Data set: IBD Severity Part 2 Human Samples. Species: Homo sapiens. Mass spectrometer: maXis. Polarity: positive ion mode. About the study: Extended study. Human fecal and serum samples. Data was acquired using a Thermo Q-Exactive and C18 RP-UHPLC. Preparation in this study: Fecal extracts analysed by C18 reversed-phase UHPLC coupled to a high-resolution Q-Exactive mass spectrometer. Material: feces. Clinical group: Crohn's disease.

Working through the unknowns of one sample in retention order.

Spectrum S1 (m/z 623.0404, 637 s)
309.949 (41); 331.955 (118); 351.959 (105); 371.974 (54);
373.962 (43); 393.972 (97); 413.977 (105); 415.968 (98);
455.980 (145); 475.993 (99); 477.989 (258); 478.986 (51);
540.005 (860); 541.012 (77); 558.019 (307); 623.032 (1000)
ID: Reads as inorganic or metal-containing ion. This scan alone may not settle the call.

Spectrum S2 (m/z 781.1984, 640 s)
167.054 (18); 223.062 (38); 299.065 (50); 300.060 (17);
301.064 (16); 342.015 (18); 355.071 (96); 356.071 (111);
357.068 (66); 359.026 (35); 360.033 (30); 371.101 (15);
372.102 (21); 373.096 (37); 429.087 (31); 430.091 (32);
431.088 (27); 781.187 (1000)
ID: Reads as siloxane background ion. This scan alone may not settle the call.

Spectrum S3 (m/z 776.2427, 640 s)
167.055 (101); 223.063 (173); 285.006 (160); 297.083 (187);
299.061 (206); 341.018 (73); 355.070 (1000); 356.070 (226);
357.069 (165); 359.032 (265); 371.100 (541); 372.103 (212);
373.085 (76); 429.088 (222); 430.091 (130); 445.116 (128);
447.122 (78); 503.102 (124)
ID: Reads as siloxane background ion.

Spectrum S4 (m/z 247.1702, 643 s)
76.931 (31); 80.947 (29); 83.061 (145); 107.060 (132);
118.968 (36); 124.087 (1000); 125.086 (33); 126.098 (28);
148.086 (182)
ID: Ion formula probably C12H19N6+.
Assigned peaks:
- 83.061 C4H7N2+
- 107.060 C6H7N2+
- 124.087 C6H10N3+
- 148.086 C8H10N3+

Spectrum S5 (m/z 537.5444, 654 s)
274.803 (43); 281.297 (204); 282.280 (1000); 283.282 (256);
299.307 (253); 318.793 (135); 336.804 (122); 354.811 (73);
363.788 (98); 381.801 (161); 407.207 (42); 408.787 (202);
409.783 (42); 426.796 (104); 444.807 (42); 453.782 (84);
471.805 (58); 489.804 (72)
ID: Tentatively N-[2-(hexadecanoylamino)ethyl]hexadecanamide, CCCCCCCCCCCCCCCC(=O)NCCNC(=O)CCCCCCCCCCCCCCC or a related isomer (C34H68N2O2, [M+H]+).
Possible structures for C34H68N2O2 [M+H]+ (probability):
- N-[2-(hexadecanoylamino)ethyl]hexadecanamide, CCCCCCCCCCCCCCCC(=O)NCCNC(=O)CCCCCCCCCCCCCCC 64%
- none of these 36%
Assigned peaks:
- 281.297 C18H37N2+
- 282.280 C18H36NO+
- 299.307 C18H39N2O+

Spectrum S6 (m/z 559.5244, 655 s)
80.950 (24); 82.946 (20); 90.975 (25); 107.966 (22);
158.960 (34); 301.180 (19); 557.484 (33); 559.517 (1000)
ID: The ion is C34H68N2NaO2+. This ion alone may not settle the call.

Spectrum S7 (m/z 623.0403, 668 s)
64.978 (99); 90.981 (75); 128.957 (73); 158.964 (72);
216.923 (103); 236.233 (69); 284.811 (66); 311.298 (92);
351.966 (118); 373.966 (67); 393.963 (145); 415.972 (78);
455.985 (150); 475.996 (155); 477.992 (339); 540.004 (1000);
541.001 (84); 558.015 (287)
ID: Reads as inorganic or metal-containing ion. This scan alone may not settle the call.

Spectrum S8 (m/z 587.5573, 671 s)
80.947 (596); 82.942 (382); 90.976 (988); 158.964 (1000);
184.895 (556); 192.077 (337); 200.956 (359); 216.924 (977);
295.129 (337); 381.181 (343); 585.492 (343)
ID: Reads as inorganic or metal-containing ion. This scan alone may not settle the call.

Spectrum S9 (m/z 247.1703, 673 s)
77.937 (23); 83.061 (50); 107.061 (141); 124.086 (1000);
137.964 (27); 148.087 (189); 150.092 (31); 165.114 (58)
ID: Ion formula probably C12H19N6+.
Assigned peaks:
- 83.061 C4H7N2+
- 107.061 C6H7N2+
- 124.086 C6H10N3+
- 148.087 C8H10N3+
- 165.114 C8H13N4+

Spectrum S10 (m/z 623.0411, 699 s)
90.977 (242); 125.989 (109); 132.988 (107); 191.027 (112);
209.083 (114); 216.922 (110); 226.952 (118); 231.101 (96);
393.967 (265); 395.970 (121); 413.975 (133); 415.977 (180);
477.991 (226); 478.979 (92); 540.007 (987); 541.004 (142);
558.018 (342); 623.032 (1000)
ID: Reads as inorganic or metal-containing ion. This scan alone may not settle the call.

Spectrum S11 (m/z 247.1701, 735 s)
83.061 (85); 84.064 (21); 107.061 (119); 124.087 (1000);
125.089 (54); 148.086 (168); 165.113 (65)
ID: Ion formula probably C12H19N6+.
Assigned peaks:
- 83.061 C4H7N2+
- 107.061 C6H7N2+
- 124.087 C6H10N3+
- 148.086 C8H10N3+
- 165.113 C8H13N4+

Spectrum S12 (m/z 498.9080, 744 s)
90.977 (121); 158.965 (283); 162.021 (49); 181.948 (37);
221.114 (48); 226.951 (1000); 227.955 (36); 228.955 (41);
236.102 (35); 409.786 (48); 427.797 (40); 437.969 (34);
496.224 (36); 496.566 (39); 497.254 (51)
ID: Reads as inorganic or metal-containing ion.

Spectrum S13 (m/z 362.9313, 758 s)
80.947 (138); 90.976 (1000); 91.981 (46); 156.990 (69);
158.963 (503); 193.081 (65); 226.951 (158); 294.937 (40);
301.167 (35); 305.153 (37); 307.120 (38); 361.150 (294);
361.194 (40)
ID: Reads as inorganic or metal-containing ion.

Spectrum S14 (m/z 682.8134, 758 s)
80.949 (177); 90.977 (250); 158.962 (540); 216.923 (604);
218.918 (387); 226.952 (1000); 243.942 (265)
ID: Reads as inorganic or metal-containing ion.

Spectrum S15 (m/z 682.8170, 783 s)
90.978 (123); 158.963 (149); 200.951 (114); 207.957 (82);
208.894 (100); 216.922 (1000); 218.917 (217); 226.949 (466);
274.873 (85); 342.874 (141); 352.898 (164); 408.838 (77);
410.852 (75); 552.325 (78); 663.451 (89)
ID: Reads as inorganic or metal-containing ion.
